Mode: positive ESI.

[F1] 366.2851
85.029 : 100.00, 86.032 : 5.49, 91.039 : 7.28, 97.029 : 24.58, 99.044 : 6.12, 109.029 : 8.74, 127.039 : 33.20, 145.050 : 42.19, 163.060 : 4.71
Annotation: [M+NH4]+ of C18H36O6; a weak lead is Lauryl glucoside, CCCCCCCCCCCCOC1OC(CO)C(O)C(O)C1O or something close to it. Confidence 0.51. Elutes at 291 s.
Peak assignments: 85.029 C4H5O2+; 91.039 C3H7O3+; 97.029 C5H5O2+; 99.044 C5H7O2+; 109.029 C6H5O2+; 127.039 C6H7O3+; 145.050 C6H9O4+; 163.060 C6H11O5+
Chance of each structure for C18H36O6 [M+NH4]+: Lauryl glucoside, CCCCCCCCCCCCOC1OC(CO)C(O)C(O)C1O: 34%; 2-dodecan-2-yloxy-6-(hydroxymethyl)oxane-3,4,5-triol, CCCCCCCCCCC(C)OC1OC(CO)C(O)C(O)C1O: 4%; something else: 62%

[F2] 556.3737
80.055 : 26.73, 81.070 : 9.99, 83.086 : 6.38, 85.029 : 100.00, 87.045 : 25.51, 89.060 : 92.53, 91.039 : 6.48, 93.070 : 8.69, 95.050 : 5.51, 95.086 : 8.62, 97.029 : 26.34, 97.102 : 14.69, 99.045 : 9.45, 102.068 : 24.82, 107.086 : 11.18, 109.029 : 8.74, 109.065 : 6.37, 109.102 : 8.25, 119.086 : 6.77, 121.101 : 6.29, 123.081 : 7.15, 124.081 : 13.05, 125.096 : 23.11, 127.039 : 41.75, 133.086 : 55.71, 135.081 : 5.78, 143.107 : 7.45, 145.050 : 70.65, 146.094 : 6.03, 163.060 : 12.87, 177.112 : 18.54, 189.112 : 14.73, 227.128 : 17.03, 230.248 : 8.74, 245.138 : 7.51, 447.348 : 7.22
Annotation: By mass alone: 143.107 C8H15O2+, 135.081 C9H11O+, 127.039 C6H7O3+, 125.096 C8H13O+, 123.081 C8H11O+, 121.101 C9H13+, 119.086 C9H11+, 109.102 C8H13+, 109.065 C7H9O+, 109.029 C6H5O2+, 107.086 C8H11+, 99.045 C5H7O2+, 97.102 C7H13+, 97.029 C5H5O2+, 95.086 C7H11+, 95.050 C6H7O+, 93.070 C7H9+, 91.039 C3H7O3+, 89.060 C4H9O2+, 87.045 C4H7O2+, 85.029 C4H5O2+, 83.086 C6H11+, 81.070 C6H9+. Often a marker: 89.060 (polyethylene glycol unit); isomers are possible. Elutes at 292 s.

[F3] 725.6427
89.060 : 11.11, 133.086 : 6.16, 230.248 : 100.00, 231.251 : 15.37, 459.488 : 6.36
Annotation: By mass alone: 89.060 C4H9O2+. Formula candidates: C43H85N2O6+ 0.13. Elutes at 293 s.

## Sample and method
Organism listed for the study: Homo sapiens
Instrument: Q Exactive
Preparation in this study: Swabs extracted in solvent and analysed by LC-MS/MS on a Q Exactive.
Area: driver
Material: car surface swab
Study: MS Group 3 through 3
Tags: GNPS, Environmental Chemistry, Human Habitats
